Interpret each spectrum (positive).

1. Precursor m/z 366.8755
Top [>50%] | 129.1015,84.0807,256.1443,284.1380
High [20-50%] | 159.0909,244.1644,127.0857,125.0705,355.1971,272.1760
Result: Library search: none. Formula: undetermined. Fragments with one fitting formula: 159.0909 C10H11N2+, 84.0807 C5H10N+. Observed at 222 s.

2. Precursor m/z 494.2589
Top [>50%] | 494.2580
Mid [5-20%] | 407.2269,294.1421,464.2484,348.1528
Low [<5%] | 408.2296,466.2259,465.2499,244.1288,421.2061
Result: Ion C21H37N5NaO7+, likely [M+Na]+ of C21H37N5O7; structure open. Another ion of the same compound would help confirm this. Estimated probability 0.73. Observed at 223 s.
Assigned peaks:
494.2580 C21H37N5NaO7+ (precursor)
466.2259 C19H33N5NaO7+ loss of C2H4
464.2484 C20H35N5NaO6+ loss of CH2O
348.1528 C15H23N3NaO5+ loss of C6H14N2O2

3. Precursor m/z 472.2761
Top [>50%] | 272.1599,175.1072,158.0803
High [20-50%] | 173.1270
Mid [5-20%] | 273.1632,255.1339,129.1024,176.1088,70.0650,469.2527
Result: Ion C21H38N5O7+, likely [M+H]+ of C21H37N5O7; structure open. Estimated probability 0.76. Observed at 223 s.
Assigned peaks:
272.1599 C12H22N3O4+
255.1339 C12H19N2O4+
175.1072 C7H15N2O3+
173.1270 C8H17N2O2+
158.0803 C7H12NO3+
129.1024 C6H13N2O+
70.0650 C4H8N+

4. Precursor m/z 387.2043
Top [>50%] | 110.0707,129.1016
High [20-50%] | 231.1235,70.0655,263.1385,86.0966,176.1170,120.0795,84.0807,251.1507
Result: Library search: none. Formula: undetermined. Fragments with one fitting formula: 86.0966 C5H12N+, 84.0807 C5H10N+, 70.0655 C4H8N+. Observed at 223 s.

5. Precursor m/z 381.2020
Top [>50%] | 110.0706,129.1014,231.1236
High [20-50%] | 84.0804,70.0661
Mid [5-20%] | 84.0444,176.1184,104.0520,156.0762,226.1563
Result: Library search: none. Formula: undetermined. Fragments with one fitting formula: 84.0804 C5H10N+, 84.0444 C4H6NO+. Observed at 224 s.

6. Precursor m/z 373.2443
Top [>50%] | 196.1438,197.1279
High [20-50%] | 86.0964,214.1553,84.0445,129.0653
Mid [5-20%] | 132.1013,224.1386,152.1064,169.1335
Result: Tentatively Gln-Leu-Ile, CCC(C)C(NC(=O)C(CC(C)C)NC(=O)C(N)CCC(N)=O)C(=O)O or a related isomer (C17H32N4O5, [M+H]+). Estimated probability 0.52. Observed at 224 s.
Ranked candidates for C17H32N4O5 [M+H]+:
Gln-Ile-Leu, CCC(C)C(NC(=O)C(N)CCC(N)=O)C(=O)NC(CC(C)C)C(=O)O 13%
Gln-Leu-Leu, CC(C)CC(NC(=O)C(CC(C)C)NC(=O)C(N)CCC(N)=O)C(=O)O 12%
Gln-Leu-Ile, CCC(C)C(NC(=O)C(CC(C)C)NC(=O)C(N)CCC(N)=O)C(=O)O 8%
Gln-Ile-Ile, CCC(C)C(NC(=O)C(NC(=O)C(N)CCC(N)=O)C(C)CC)C(=O)O 6%
something else 61%
Assigned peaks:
224.1386 C11H18N3O2+ loss of C6H15NO3
197.1279 C10H17N2O2+ loss of C7H16N2O3
196.1438 C10H18N3O+ loss of C7H15NO4
169.1335 C9H17N2O+
152.1064 C9H14NO+
132.1013 C6H14NO2+
129.0653 C5H9N2O2+
86.0964 C5H12N+
84.0445 C4H6NO+

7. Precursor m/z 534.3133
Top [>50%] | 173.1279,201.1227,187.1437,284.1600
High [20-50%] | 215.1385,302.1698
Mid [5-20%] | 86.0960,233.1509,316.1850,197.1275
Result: Best ion formula, uncertain: C23H44N5O9+. Estimated probability 0.70. Observed at 225 s.
Assigned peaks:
316.1850 C14H26N3O5+
302.1698 C13H24N3O5+
284.1600 C13H22N3O4+
233.1509 C13H19N3O+•
215.1385 C10H19N2O3+
201.1227 C9H17N2O3+
197.1275 C10H17N2O2+
187.1437 C9H19N2O2+
173.1279 C8H17N2O2+
86.0960 C5H12N+

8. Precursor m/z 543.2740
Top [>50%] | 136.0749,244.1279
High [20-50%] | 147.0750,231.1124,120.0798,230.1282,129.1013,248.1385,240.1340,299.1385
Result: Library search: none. Formula: undetermined. Fragments with one fitting formula: 147.0750 C5H11N2O3+. Observed at 226 s.

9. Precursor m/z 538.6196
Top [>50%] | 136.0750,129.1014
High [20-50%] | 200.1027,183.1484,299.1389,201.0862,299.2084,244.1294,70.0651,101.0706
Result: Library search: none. Formula: undetermined. Fragments with one fitting formula: 101.0706 C4H9N2O+, 70.0651 C4H8N+. Observed at 226 s.

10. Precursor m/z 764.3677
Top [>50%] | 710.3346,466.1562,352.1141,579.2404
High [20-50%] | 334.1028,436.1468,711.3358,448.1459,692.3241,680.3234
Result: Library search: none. Formula: undetermined. Precursor loses 3 H2O to 710.3346. Observed at 228 s.

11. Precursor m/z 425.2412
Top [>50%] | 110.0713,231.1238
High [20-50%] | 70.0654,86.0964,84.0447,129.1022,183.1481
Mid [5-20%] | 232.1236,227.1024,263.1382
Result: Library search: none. Formula: undetermined. Fragments with one fitting formula: 129.1022 C6H13N2O+, 86.0964 C5H12N+, 84.0447 C4H6NO+, 70.0654 C4H8N+. Observed at 228 s.

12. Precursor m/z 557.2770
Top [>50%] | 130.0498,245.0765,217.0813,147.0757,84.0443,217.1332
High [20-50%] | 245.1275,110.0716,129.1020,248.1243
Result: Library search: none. Formula: undetermined. Fragments with one fitting formula: 147.0757 C5H11N2O3+, 130.0498 C5H8NO3+, 84.0443 C4H6NO+. Observed at 232 s.

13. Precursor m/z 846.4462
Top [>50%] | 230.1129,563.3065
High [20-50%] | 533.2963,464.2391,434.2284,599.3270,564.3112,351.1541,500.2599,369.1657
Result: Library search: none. Formula: undetermined. Observed at 234 s.

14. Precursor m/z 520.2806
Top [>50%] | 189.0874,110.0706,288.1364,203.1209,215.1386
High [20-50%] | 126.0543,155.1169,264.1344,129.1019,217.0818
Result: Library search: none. Formula: undetermined. Observed at 234 s.

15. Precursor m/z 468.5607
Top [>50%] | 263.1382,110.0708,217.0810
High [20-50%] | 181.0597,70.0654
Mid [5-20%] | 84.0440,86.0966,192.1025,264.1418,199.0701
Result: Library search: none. Formula: undetermined. Fragments with one fitting formula: 86.0966 C5H12N+, 84.0440 C4H6NO+, 70.0654 C4H8N+. Observed at 236 s.

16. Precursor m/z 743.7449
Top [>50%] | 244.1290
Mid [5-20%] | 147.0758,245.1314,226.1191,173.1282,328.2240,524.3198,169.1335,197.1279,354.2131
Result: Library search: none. Formula: undetermined. Fragments with one fitting formula: 169.1335 C9H17N2O+, 147.0758 C5H11N2O3+. Observed at 237 s.

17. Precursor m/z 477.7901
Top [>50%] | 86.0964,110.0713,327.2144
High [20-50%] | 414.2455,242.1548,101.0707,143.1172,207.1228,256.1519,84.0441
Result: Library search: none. Formula: undetermined. Fragments with one fitting formula: 101.0707 C4H9N2O+, 86.0964 C5H12N+, 84.0441 C4H6NO+. Observed at 237 s.

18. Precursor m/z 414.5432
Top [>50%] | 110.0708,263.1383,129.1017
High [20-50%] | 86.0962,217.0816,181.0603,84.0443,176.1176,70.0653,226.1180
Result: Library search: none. Formula: undetermined. Fragments with one fitting formula: 86.0962 C5H12N+, 84.0443 C4H6NO+, 70.0653 C4H8N+. Observed at 238 s.

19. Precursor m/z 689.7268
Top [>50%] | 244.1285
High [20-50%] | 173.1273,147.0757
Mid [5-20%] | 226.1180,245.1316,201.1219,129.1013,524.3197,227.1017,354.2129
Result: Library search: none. Formula: undetermined. Fragments with one fitting formula: 147.0757 C5H11N2O3+. Observed at 239 s.

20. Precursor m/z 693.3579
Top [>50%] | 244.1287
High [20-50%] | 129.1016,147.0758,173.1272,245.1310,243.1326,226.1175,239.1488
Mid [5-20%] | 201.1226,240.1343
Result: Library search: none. Formula: undetermined. Fragments with one fitting formula: 147.0758 C5H11N2O3+. Observed at 239 s.

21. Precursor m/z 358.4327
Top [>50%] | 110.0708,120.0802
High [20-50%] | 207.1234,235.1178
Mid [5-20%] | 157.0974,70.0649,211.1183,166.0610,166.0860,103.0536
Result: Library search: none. Formula: undetermined. Fragments with one fitting formula: 103.0536 C8H7+, 70.0649 C4H8N+. Observed at 240 s.

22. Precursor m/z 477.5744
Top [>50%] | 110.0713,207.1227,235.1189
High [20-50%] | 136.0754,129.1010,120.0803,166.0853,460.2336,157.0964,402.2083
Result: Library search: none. Formula: undetermined. Observed at 241 s.

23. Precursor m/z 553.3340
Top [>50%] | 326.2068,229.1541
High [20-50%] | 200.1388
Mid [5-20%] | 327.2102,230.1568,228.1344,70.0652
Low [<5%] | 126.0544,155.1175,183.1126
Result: Tentatively CCC(C)C(NC(=O)C(N)CC(N)=O)C(=O)N1CCCC1C(=O)N1CCCC1C(=O)NC(CC(C)C)C(=O)O or a related isomer (C26H44N6O7, [M+H]+). Class: Polypeptides. Estimated probability 0.53. Observed at 243 s.
Ranked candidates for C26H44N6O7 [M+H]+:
CCC(C)C(NC(=O)C(N)CC(N)=O)C(=O)N1CCCC1C(=O)N1CCCC1C(=O)NC(CC(C)C)C(=O)O 30%
CCC(C)C(NC(=O)C1CCCN1C(=O)C1CCCN1C(=O)C(NC(=O)C(N)CC(N)=O)C(C)CC)C(=O)O (in silico) 10%
something else 60%
Assigned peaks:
326.2068 C16H28N3O4+
229.1541 C11H21N2O3+
228.1344 C10H18N3O3+
200.1388 C9H18N3O2+
183.1126 C9H15N2O2+
155.1175 C8H15N2O+
126.0544 C6H8NO2+
70.0652 C4H8N+

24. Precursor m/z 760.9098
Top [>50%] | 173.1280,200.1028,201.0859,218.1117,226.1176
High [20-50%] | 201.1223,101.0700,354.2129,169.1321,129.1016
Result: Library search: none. Formula: undetermined. Fragments with one fitting formula: 101.0700 C4H9N2O+. Observed at 243 s.

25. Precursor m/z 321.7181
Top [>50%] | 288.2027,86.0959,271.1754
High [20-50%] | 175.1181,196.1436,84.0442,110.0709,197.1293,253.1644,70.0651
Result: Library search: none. Formula: undetermined. Fragments with one fitting formula: 86.0959 C5H12N+, 84.0442 C4H6NO+, 70.0651 C4H8N+. Observed at 244 s.

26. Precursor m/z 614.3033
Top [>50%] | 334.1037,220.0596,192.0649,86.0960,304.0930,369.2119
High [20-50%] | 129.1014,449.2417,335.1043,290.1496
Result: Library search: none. Formula: undetermined. Fragments with one fitting formula: 86.0960 C5H12N+. Observed at 244 s.

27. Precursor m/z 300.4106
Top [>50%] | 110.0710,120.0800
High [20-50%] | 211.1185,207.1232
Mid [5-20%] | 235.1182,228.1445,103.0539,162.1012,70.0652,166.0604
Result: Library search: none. Formula: undetermined. Fragments with one fitting formula: 70.0652 C4H8N+. Observed at 244 s.

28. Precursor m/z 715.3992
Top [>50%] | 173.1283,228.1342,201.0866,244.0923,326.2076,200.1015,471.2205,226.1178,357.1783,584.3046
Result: Ion C31H55N8O11+, likely [M+H]+ of C31H54N8O11; structure open. This scan alone may not settle the call. Estimated probability 0.88. Observed at 245 s.
Assigned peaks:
228.1342 C10H18N3O3+
226.1178 C10H16N3O3+
200.1015 C8H14N3O3+
173.1283 C8H17N2O2+

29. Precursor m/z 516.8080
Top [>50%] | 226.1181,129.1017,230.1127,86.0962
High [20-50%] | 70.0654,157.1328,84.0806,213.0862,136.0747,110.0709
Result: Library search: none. Formula: undetermined. Fragments with one fitting formula: 86.0962 C5H12N+, 84.0806 C5H10N+, 70.0654 C4H8N+. Observed at 245 s.

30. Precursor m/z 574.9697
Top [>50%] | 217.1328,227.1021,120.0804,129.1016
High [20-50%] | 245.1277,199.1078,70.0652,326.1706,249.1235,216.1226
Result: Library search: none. Formula: undetermined. Fragments with one fitting formula: 70.0652 C4H8N+. Observed at 246 s.

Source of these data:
Source given for the study: food metagenome
Mass spectrometer: maXis
Study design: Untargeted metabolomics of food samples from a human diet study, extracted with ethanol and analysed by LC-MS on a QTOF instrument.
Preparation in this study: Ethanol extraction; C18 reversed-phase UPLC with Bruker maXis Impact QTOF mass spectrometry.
Extract: ethanol
Method: C18 RP-UPLC, Bruker maXis Impact QTOF
Material: food
Study: ONR - Human Diet - QTOF
